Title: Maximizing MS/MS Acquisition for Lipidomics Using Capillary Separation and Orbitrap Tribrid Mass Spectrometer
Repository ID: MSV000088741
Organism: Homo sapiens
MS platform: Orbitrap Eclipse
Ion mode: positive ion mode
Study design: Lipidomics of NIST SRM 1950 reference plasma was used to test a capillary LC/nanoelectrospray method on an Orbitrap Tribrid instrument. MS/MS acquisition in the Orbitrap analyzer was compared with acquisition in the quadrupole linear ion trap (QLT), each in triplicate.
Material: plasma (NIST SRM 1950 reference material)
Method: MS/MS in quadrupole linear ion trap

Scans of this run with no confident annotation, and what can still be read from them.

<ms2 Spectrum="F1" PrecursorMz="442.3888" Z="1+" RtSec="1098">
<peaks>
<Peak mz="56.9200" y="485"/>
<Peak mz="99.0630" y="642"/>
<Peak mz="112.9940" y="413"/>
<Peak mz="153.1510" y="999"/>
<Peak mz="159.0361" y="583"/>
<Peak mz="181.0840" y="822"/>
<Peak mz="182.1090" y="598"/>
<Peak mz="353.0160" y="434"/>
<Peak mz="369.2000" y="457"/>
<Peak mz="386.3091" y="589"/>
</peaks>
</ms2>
Best ion formula, uncertain: C26H52NO4+. Some main peaks are unassigned, so the spectrum may be mixed.

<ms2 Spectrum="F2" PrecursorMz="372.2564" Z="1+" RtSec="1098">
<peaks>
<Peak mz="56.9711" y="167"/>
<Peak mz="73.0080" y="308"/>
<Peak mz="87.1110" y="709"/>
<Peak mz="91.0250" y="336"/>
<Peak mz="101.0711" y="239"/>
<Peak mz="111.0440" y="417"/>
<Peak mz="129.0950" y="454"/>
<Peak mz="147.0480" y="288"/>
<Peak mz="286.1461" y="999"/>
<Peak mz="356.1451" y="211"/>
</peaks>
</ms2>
No confident formula. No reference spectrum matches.

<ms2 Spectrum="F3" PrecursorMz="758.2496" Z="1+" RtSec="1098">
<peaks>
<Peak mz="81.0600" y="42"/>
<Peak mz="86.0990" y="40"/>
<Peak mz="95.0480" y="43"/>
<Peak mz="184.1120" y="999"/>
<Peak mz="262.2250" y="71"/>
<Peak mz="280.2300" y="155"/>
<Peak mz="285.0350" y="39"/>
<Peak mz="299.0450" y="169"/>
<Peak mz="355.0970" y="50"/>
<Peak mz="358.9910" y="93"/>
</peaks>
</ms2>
No confident formula. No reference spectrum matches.
